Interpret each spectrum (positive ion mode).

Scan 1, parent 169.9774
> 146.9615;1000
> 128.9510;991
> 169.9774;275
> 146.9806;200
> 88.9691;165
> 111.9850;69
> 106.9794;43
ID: Likely inorganic or metal-containing ion. Estimated probability 0.80. It comes off at 13.5 min.

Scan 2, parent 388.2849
> 388.2835;1000 C24H38NO3+ (precursor)
> 93.0705;195 C7H9+
> 147.0655;141
> 81.0707;115 C6H9+
> 107.0863;111 C8H11+
> 95.0861;95 C7H11+
> 135.1170;88 C10H15+
> 121.1018;83 C9H13+
> 252.1686;79
> 109.1017;74 C8H13+
> 111.0442;69 C6H7O2+
> 370.2701;66
> 149.1327;61 C11H17+
> 129.0547;60 C6H9O3+
> 108.0814;59 C7H10N+
> 133.1010;58 C10H13+
> 119.0860;56 C9H11+
> 241.1809;56 C14H25O3+
ID: Tentative composition C24H38NO3+. Estimated probability 0.75. It comes off at 11.8 min.

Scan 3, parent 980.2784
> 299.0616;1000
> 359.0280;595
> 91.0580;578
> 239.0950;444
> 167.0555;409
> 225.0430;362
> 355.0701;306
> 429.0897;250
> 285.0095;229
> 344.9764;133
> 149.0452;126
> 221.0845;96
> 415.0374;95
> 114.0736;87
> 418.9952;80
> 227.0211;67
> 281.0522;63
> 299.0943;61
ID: Likely siloxane background ion. Estimated probability 0.95. It comes off at 12.9 min.

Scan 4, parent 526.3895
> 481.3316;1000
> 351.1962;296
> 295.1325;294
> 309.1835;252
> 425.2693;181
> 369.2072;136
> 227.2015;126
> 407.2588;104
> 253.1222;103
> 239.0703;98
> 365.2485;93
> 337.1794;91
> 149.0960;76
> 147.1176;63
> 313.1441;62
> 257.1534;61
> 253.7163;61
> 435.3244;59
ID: Ranked ion formulas (unconfirmed): C33H52NO4+ (57% of fragment height). Under C33H52NO4+: main product ions: 481.3316 C31H45O4+, 425.2693 C27H37O4+, 369.2072 C23H29O4+, 365.2485 C25H33O2+, 313.1441 C19H21O4+, 257.1534 C17H21O2+, 253.1222 C17H17O2+, 239.0703 C15H11O3+, 227.2015 C14H27O2+, 149.0960 C10H13O+, 147.1176 C11H15+. Losses from the precursor: C2H7N to 481.3316. It comes off at 11.7 min.

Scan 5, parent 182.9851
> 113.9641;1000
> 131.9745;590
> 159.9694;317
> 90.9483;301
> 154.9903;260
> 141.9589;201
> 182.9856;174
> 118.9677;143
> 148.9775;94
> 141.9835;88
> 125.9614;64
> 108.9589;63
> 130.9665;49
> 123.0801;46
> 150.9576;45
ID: Likely inorganic or metal-containing ion. Estimated probability 0.80. It comes off at 12.2 min.

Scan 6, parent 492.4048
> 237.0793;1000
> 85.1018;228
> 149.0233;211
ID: Composition C30H54NO4+; not identified further. This scan alone may not settle the call. It comes off at 12.9 min.

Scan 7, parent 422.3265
> 149.0237;1000 C8H5O3+
> 89.0604;254
> 387.3244;242
> 195.1231;174
> 133.0863;106
> 113.1332;93 C8H17+
> 99.1178;83 C7H15+
> 85.1014;59 C6H13+
> 247.1332;57
> 117.0414;56
ID: Tentative composition C25H44NO4+. Estimated probability 0.78. It comes off at 11.6 min.

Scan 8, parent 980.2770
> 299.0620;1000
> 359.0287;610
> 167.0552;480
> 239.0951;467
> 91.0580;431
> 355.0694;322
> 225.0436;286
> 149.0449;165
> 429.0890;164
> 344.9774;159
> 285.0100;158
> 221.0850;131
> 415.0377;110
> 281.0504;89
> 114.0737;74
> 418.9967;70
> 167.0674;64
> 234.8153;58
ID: Likely siloxane background ion. Estimated probability 0.95. It comes off at 12.0 min.

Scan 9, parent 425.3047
> 425.3053;1000 C28H41O3+ (precursor)
> 369.2430;400 C24H33O3+
> 327.1952;121 C21H27O3+
> 383.2593;102 C25H35O3+
> 109.1018;65 C8H13+
> 351.2320;59 C24H31O2+
> 330.2707;51
> 256.7882;48
> 149.1324;45 C11H17+
> 135.1167;43 C10H15+
> 132.0331;39
ID: Tentative composition C28H41O3+. Estimated probability 0.77. It comes off at 11.9 min.

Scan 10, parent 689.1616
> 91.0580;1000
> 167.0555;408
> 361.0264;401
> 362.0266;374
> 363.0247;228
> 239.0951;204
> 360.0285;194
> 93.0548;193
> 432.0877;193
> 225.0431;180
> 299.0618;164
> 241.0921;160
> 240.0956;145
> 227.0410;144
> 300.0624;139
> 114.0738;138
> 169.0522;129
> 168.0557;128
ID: By mass alone: 168.0557 C10H6N3+, 93.0548 C3H9O3+. It comes off at 12.0 min.

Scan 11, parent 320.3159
> 107.0708;1000 C4H11O3+
> 89.0604;827
> 247.2269;624 C14H31O3+
> 85.1019;573 C6H13+
> 89.0239;191
> 145.0862;126
> 303.2888;123
> 103.0761;111 C5H11O2+
> 121.0865;98 C5H13O3+
> 99.1175;61 C7H15+
> 163.1331;57 C8H19O3+
ID: C18H42NO3+; most likely C18H38O3 as [M+NH4]+. No structure assigned. Estimated probability 0.89. It comes off at 11.4 min.
Candidates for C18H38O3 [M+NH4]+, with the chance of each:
- 2-(2-tetradecoxyethoxy)ethanol, CCCCCCCCCCCCCCOCCOCCO 25%
- CC(C)CCCCCCCCCCCOCCOCCO (in silico) 4%
- not listed 71%

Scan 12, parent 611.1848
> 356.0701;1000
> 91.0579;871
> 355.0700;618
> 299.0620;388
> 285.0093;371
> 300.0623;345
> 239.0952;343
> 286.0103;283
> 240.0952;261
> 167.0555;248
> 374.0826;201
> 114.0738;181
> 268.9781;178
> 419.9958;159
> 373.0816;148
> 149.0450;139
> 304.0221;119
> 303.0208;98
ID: By mass alone: 149.0450 C5H9O5+. It comes off at 12.4 min.

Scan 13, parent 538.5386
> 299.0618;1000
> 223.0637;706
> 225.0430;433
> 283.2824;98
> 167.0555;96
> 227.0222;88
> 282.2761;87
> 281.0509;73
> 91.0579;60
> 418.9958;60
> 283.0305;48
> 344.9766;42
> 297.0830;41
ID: Composition C34H69N2O2+; not identified further. What was isolated is the M+1 isotope of that ion. It comes off at 11.8 min.

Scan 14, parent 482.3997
> 482.4006;1000 C32H52NO2+ (precursor)
> 81.0706;543 C6H9+
> 95.0862;243 C7H11+
> 216.9430;176
> 107.0861;151 C8H11+
> 121.1016;137 C9H13+
> 149.1332;124 C11H17+
> 138.0915;120 C8H12NO+
> 109.1018;100 C8H13+
> 119.0862;95 C9H11+
> 93.0707;91 C7H9+
> 105.0703;84 C8H9+
> 79.0552;83 C6H7+
> 124.0767;72 C7H10NO+
> 135.1174;72 C10H15+
> 108.0815;71 C7H10N+
> 123.1170;62 C9H15+
> 137.1327;52 C10H17+
ID: C32H52NO2+; most likely C32H51NO2 as [M+H]+. No structure assigned. Estimated probability 0.76. It comes off at 11.5 min.

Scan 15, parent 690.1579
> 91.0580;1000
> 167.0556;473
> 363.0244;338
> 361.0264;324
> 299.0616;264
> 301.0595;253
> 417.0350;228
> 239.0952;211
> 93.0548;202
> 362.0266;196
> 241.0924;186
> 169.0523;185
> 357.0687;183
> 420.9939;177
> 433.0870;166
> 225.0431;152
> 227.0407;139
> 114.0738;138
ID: By mass alone: 93.0548 C3H9O3+. It comes off at 12.0 min.

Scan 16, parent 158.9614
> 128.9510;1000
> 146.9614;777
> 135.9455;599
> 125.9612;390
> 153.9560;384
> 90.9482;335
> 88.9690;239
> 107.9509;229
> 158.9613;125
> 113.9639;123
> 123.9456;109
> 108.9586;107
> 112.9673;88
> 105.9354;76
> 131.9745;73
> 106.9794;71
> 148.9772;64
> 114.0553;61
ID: Likely inorganic or metal-containing ion. Estimated probability 0.80. It comes off at 13.3 min.

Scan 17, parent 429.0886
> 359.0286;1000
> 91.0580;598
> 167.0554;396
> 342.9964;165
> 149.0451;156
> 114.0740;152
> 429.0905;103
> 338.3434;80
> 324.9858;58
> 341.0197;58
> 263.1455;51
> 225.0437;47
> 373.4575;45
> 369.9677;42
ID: Likely siloxane background ion. Estimated probability 0.95. It comes off at 12.0 min.

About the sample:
Source given for the study: environmental samples
Acquired on: Q Exactive
Preparation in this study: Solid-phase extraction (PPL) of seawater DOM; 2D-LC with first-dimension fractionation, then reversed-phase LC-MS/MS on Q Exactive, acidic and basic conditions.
Sample: material: seawater dissolved organic matter; method: acidic mobile phase; setting: surface seawater, pier
Data set: 2D-DOM I
